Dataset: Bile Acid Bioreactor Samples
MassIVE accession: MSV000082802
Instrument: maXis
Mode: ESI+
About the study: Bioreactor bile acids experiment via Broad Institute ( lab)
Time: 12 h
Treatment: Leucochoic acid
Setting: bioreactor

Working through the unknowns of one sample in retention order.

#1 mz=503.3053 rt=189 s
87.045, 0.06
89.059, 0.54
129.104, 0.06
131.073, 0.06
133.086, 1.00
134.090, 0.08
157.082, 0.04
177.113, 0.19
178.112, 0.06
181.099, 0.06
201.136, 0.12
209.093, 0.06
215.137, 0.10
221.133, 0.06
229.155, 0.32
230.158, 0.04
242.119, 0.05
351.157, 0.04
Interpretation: [M+H]+ of C22H46O12, probably undecaethylene glycol, OCCOCCOCCOCCOCCOCCOCCOCCOCCOCCOCCO. Class: Organooxygen compounds. Confidence 0.85.
Fragment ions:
87.045 C4H7O2+
89.059 C4H9O2+ from *CCOCCO
133.086 C6H13O3+ from *CCOCCOCCO
177.113 C8H17O4+ from *CCOCCOCCOCCO
181.099 C14H13+
221.133 C17H17+
Ranked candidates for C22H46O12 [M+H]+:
undecaethylene glycol, OCCOCCOCCOCCOCCOCCOCCOCCOCCOCCOCCO (0.85)
other (0.15)

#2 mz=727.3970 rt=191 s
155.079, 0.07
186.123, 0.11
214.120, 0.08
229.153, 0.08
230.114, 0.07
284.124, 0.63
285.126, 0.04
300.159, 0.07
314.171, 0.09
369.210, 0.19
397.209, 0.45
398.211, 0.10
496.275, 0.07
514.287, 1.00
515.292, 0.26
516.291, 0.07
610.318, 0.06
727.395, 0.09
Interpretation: Best ion formula, uncertain: C32H55N8O11+. Confidence 0.88.
Fragment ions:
186.123 C8H16N3O2+
727.395 precursor

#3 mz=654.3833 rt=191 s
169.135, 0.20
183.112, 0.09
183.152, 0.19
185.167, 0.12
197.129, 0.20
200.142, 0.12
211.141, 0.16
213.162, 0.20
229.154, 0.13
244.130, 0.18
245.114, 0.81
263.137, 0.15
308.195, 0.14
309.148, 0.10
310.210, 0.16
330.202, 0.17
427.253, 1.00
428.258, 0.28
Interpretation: Best ion formula, uncertain: C31H53N6O9+. The selected precursor is its M+1 isotope peak. Confidence 0.55.

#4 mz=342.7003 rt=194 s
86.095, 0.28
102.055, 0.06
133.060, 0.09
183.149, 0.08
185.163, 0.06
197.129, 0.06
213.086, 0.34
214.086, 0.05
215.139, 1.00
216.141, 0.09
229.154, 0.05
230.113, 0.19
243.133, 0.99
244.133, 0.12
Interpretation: By mass alone: 102.055 C4H8NO2+, 86.095 C5H12N+. Commonly read as 86.095 (leucine or isoleucine immonium), though other structures fit.

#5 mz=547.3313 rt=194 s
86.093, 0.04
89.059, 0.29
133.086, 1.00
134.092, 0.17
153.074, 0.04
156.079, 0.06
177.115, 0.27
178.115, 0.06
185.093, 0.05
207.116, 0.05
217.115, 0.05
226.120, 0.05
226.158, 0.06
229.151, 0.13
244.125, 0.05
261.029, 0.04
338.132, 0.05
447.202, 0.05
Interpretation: [M+H]+ of C24H50O13, probably dodecaethylene glycol, OCCOCCOCCOCCOCCOCCOCCOCCOCCOCCOCCOCCO. Class: Organooxygen compounds. Confidence 0.82.
Fragment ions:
89.059 C4H9O2+ from *CCOCCO
133.086 C6H13O3+ from *CCOCCOCCO
153.074 C5H13O5+
207.116 C16H15+
447.202 C17H35O13+
Ranked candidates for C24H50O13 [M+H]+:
dodecaethylene glycol, OCCOCCOCCOCCOCCOCCOCCOCCOCCOCCOCCOCCO (0.82)
OCCOCCOCCOCCOCCOCCCCOCCOCCOCCOCCOCCOO (0.06)
other (0.12)

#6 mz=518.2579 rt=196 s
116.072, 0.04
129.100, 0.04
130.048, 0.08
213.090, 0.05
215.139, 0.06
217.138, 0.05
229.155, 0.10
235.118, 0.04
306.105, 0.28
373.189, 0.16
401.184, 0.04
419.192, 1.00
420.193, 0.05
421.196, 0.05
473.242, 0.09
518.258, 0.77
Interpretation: Likely formula C23H37N5O7 ([M+Na]+, ion C23H37N5NaO7+). Confidence 0.77.
Fragment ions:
116.072 C5H10NO2+
473.242 C22H34N4NaO6+ (CH3NO lost)
518.258 precursor
Ranked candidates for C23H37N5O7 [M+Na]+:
CC(C)CC(NC(=O)C1CCCN1C(=O)CNC(=O)C1CCC(=O)N1)C(=O)NC(C(=O)O)C(C)C (in silico) (0.06)
CCC(C)C(NC(=O)C1CCCN1C(=O)CNC(=O)C1CCC(=O)N1)C(=O)NC(C(=O)O)C(C)C (in silico) (0.06)
other (0.88)

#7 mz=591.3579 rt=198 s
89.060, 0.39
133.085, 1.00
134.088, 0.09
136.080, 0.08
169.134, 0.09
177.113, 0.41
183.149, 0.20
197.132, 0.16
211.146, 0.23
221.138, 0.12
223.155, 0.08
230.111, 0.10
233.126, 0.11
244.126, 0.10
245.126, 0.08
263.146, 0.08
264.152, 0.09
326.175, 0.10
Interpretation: [M+H]+ of C26H54O14, probably HO-PEG13-OH, OCCOCCOCCOCCOCCOCCOCCOCCOCCOCCOCCOCCOCCO. Class: Organooxygen compounds. Confidence 0.85.
Fragment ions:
89.060 C4H9O2+ from *CCOCCO
133.085 C6H13O3+ from *CCOCCOCCO
177.113 C8H17O4+ from *CCOCCOCCOCCO
197.132 C15H17+
211.146 C16H19+
221.138 C10H21O5+ from *CCOCCOCCOCCOCCO
223.155 C10H23O5+ from *CCOCCOCCOCCOCCO
263.146 C12H23O6+
Ranked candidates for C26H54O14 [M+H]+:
HO-PEG13-OH, OCCOCCOCCOCCOCCOCCOCCOCCOCCOCCOCCOCCOCCO (0.85)
other (0.15)

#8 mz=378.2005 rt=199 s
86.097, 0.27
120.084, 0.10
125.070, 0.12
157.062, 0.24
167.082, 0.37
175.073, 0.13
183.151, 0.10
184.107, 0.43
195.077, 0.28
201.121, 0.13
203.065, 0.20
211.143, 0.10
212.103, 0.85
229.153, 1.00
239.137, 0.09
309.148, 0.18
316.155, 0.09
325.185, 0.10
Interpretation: Reads as magnesium adduct ion (MgC18H30N2O5+). Confidence 0.60.

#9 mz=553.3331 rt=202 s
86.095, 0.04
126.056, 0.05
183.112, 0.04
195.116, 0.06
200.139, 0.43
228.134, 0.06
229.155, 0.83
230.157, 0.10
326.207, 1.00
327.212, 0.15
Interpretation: Likely formula C26H44N6O7 ([M+H]+, ion C26H45N6O7+). Class: Polypeptides. Confidence 0.89.
Fragment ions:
86.095 C5H12N+
126.056 C6H8NO2+
183.112 C9H15N2O2+
195.116 C15H15+
200.139 C9H18N3O2+
228.134 C10H18N3O3+
229.155 C11H21N2O3+
Ranked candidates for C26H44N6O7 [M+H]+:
CCC(C)C(NC(=O)C(N)CC(N)=O)C(=O)N1CCCC1C(=O)N1CCCC1C(=O)NC(CC(C)C)C(=O)O (0.47)
other (0.53)

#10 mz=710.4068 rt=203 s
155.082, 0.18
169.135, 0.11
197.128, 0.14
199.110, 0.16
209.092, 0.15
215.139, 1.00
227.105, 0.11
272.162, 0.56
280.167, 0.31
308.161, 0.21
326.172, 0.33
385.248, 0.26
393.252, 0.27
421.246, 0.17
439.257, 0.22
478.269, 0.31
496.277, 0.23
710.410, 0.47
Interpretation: Tentatively CC(C)CC(NC(=O)C(NC(=O)C1CCCN1C(=O)C(N)CCC(=O)O)C(C)C)C(=O)NCC(=O)N1CCCC1C(=O)NC(C(=O)O)C(C)C or a related isomer (C33H55N7O10, [M+H]+). Class: Polypeptides. Confidence 0.66.
Fragment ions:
155.082 C7H11N2O2+
169.135 C9H17N2O+
197.128 C10H17N2O2+
209.092 C10H13N2O3+
215.139 C10H19N2O3+
710.410 precursor
Ranked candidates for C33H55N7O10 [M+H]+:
CC(C)CC(NC(=O)C(NC(=O)C1CCCN1C(=O)C(N)CCC(=O)O)C(C)C)C(=O)NCC(=O)N1CCCC1C(=O)NC(C(=O)O)C(C)C (0.66)
other (0.34)

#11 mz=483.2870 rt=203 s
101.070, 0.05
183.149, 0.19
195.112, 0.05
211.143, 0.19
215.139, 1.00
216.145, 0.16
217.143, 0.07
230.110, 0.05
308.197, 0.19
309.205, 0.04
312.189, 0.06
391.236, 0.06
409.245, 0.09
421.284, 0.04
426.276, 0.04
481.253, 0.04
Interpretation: By mass alone: 101.070 C4H9N2O+. Candidate ion formulas, none certain: C28H39N2O5+ (score 0.13, explains 90%).

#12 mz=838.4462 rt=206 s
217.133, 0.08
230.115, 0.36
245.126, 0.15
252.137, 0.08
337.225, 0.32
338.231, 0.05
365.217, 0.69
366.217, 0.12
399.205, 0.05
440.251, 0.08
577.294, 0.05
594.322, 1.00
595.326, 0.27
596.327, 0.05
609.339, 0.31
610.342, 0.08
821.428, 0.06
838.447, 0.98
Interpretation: Tentatively CCC(C)C(NC(=O)C1CCCN1C(=O)CNC(=O)C1CCCN1C(=O)C(Cc1ccccc1)NC(=O)C1CCCN1)C(=O)N1CCCC1C(=O)NC(CC(N)=O)C(=O)O or a related isomer (C41H59N9O10, [M+H]+). Class: Peptidomimetics. Confidence 0.50.
Fragment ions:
217.133 C13H17N2O+
821.428 C41H57N8O10+ (NH3 lost)
838.447 precursor
Ranked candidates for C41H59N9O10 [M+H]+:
CCC(C)C(NC(=O)C1CCCN1C(=O)CNC(=O)C1CCCN1C(=O)C(Cc1ccccc1)NC(=O)C1CCCN1)C(=O)N1CCCC1C(=O)NC(CC(N)=O)C(=O)O (0.50)
CC(C)CC(NC(=O)C1CCCN1C(=O)CNC(=O)C1CCCN1C(=O)C(Cc1ccccc1)NC(=O)C1CCCN1)C(=O)N1CCCC1C(=O)NC(CC(N)=O)C(=O)O (in silico) (0.05)
other (0.45)

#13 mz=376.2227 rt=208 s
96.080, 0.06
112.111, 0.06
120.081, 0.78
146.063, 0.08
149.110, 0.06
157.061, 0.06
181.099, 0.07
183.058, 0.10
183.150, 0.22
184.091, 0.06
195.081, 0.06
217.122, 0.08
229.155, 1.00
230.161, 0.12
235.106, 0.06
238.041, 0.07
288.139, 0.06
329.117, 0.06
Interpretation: Best ion formula, uncertain: C20H30N3O4+. Confidence 0.55.
Fragment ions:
96.080 C6H10N+
112.111 C7H14N+
120.081 C8H10N+
157.061 C6H9N2O3+
181.099 C9H13N2O2+
183.150 C10H19N2O+
195.081 C14H11O+
217.122 C14H17O2+
229.155 C11H21N2O3+
235.106 C12H15N2O3+
Ranked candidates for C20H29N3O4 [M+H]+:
CC(C)C(NC(=O)C1CCN(C(=O)C(N)Cc2ccccc2)CC1)C(=O)O (0.30)
Phe-Pro-Ile, CCC(C)C(NC(=O)C1CCCN1C(=O)C(N)Cc1ccccc1)C(=O)O (0.14)
other (0.56)

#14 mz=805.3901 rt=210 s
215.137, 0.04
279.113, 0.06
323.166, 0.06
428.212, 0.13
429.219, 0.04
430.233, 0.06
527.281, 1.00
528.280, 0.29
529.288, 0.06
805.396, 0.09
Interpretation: Likely formula C37H56N8O10S ([M+H]+, ion C37H57N8O10S+). Confidence 0.82.
Ranked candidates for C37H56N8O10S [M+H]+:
CSCCC(N)C(=O)NC(Cc1ccccc1)C(=O)N1CCCC1C(=O)N1CCCC1C(=O)NC(CCC(N)=O)C(=O)NC(CO)C(=O)NC(C(=O)O)C(C)C (in silico) (0.21)
other (0.79)

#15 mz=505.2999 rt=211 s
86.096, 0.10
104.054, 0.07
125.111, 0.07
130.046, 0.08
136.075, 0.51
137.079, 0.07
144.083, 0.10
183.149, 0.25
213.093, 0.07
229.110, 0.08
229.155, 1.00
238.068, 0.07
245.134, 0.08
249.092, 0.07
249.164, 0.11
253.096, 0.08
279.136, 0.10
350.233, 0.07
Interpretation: Tentatively CCC(C)C(NC(=O)C1CCCN1C(=O)C(NC(=O)C(N)Cc1ccc(O)cc1)C(C)CC)C(=O)O or a related isomer (C26H40N4O6, [M+H]+). This scan alone may not settle the call. Confidence 0.52.
Fragment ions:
86.096 C5H12N+
136.075 C8H10NO+
183.149 C10H19N2O+
213.093 C14H13O2+
229.110 C12H13N4O+
229.155 C11H21N2O3+
238.068 C11H12NO5+
245.134 C19H17+
249.092 C17H13O2+
249.164 C19H21+
279.136 C14H19N2O4+
350.233 C20H32NO4+
Ranked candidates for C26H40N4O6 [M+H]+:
CCC(C)C(NC(=O)C1CCCN1C(=O)C(NC(=O)C(N)Cc1ccc(O)cc1)C(C)CC)C(=O)O (0.34)
CCC(C)C(NC(=O)C1CCCN1C(=O)C(CC(C)C)NC(=O)C(N)Cc1ccc(O)cc1)C(=O)O (in silico) (0.03)
other (0.63)

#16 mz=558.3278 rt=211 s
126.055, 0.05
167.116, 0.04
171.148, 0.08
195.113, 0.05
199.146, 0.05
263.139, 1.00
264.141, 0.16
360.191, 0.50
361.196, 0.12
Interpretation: Likely CC(C)C(N)C(=O)NC(C(=O)N1CCCC1C(=O)N1CCCC1C(=O)NC(Cc1ccccc1)C(=O)O)C(C)C or a close isomer (C29H43N5O6, [M+H]+). Class: Polypeptides. Confidence 0.77.
Fragment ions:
126.055 C6H8NO2+
171.148 C9H19N2O+
195.113 C10H15N2O2+
263.139 C14H19N2O3+
Ranked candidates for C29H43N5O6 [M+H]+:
CC(C)C(N)C(=O)NC(C(=O)N1CCCC1C(=O)N1CCCC1C(=O)NC(Cc1ccccc1)C(=O)O)C(C)C (0.77)
other (0.23)

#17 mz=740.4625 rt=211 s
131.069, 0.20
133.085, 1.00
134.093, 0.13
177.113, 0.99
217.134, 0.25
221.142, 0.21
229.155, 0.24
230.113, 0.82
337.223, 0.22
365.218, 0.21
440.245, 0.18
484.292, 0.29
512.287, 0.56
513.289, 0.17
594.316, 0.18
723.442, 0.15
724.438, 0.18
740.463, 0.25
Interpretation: Best ion formula, uncertain: C32H70NO17+. Confidence 0.81.
Fragment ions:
131.069 C6H11O3+
133.085 C6H13O3+
177.113 C8H17O4+
337.223 C16H33O7+
365.218 C17H33O8+
723.442 C32H67O17+ (NH3 lost)
724.438 C31H66NO17+ (CH4 lost)
740.463 precursor

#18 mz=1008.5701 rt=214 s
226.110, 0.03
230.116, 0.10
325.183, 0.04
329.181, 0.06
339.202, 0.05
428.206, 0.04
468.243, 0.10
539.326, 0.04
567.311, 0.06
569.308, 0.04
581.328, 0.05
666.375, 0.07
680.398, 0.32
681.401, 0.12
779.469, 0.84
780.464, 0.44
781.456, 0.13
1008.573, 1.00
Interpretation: Tentatively CCC(C)C(NC(=O)C(CCC(=O)O)NC(=O)C(CC(C)C)NC(=O)C(CCC(N)=O)NC(=O)C1CCCN1C(=O)C(N)C(C)C)C(=O)NC(C(=O)N1CCCC1C(=O)NC(CC(N)=O)C(=O)O)C(C)C or a related isomer (C46H77N11O14, [M+H]+). Confidence 0.59.
Ranked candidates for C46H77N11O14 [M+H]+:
CCC(C)C(NC(=O)C(CCC(=O)O)NC(=O)C(CC(C)C)NC(=O)C(CCC(N)=O)NC(=O)C1CCCN1C(=O)C(N)C(C)C)C(=O)NC(C(=O)N1CCCC1C(=O)NC(CC(N)=O)C(=O)O)C(C)C (0.59)
other (0.41)

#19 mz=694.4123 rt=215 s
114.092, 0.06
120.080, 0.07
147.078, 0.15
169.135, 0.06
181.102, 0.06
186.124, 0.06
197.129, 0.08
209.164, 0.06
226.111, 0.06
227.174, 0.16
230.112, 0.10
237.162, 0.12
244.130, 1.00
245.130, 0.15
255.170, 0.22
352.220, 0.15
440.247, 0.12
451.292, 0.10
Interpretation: Likely formula C33H55N7O9 ([M+H]+, ion C33H56N7O9+). This scan alone may not settle the call. Confidence 0.71.
Fragment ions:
114.092 C6H12NO+
120.080 C8H10N+
147.078 C5H11N2O3+
169.135 C9H17N2O+
181.102 C14H13+
186.124 C8H16N3O2+
197.129 C10H17N2O2+
209.164 C12H21N2O+
227.174 C12H23N2O2+
255.170 C13H23N2O3+

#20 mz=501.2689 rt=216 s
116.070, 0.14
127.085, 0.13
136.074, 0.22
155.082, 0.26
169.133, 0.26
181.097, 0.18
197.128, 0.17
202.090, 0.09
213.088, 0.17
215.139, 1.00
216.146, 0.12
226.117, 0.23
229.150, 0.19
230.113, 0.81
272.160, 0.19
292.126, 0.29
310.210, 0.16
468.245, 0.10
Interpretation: Best ion formula, uncertain: C21H37N6O8+. The call may need more than this one scan. Confidence 0.62.
Fragment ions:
116.070 C5H10NO2+
136.074 C8H10NO+
155.082 C7H11N2O2+
169.133 C9H17N2O+
181.097 C9H13N2O2+
197.128 C10H17N2O2+
215.139 C10H19N2O3+
216.146 C8H18N5O2+
230.113 C9H16N3O4+
272.160 C12H22N3O4+

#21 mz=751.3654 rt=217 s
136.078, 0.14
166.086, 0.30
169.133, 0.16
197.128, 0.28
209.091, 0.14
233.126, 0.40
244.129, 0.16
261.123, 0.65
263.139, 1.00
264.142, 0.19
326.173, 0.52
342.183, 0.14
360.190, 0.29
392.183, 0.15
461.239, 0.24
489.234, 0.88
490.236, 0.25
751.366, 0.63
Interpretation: Likely CC(C)C(NC(=O)C1CCCN1C(=O)C(N)Cc1ccc(O)cc1)C(=O)NC(CCC(=O)O)C(=O)N1CCCC1C(=O)NC(Cc1ccccc1)C(=O)O or a close isomer (C38H50N6O10, [M+H]+). Class: Carboxylic acids and derivatives. Confidence 0.77.
Fragment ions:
166.086 C9H12NO2+
169.133 C9H17N2O+
197.128 C10H17N2O2+
209.091 C10H13N2O3+
244.129 C10H18N3O4+
261.123 C14H17N2O3+
263.139 C14H19N2O3+
751.366 precursor
Ranked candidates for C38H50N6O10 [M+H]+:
CC(C)C(NC(=O)C1CCCN1C(=O)C(N)Cc1ccc(O)cc1)C(=O)NC(CCC(=O)O)C(=O)N1CCCC1C(=O)NC(Cc1ccccc1)C(=O)O (0.77)
other (0.23)

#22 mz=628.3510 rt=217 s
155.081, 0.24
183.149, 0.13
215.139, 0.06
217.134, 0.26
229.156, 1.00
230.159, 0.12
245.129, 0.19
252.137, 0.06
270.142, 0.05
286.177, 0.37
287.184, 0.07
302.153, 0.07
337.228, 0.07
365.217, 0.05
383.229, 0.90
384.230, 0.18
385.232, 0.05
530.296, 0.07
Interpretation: Best ion formula, uncertain: C32H47N6O7+. The selected precursor is its M+1 isotope peak. Confidence 0.68.

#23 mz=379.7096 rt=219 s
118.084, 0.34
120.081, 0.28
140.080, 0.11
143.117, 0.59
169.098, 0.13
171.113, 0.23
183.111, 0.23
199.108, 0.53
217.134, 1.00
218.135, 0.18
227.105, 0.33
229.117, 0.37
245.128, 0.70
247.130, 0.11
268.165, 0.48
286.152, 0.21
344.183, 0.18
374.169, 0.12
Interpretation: No annotation.

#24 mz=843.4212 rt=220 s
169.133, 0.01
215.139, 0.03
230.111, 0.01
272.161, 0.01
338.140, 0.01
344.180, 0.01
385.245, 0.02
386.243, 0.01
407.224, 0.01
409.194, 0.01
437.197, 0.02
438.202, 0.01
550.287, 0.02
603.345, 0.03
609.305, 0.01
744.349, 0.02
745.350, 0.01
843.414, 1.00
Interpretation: Likely formula C38H60N8O12 ([M+Na]+, ion C38H60N8NaO12+). Another ion of the same compound would help confirm this. Confidence 0.87.

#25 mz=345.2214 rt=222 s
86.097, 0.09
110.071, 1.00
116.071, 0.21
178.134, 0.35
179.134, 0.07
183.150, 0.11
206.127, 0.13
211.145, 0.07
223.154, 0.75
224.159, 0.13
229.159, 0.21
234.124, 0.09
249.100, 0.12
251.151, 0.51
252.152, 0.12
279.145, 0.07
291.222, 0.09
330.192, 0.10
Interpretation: Reads as magnesium adduct ion (MgC13H34N2O5Na+). Confidence 0.51.
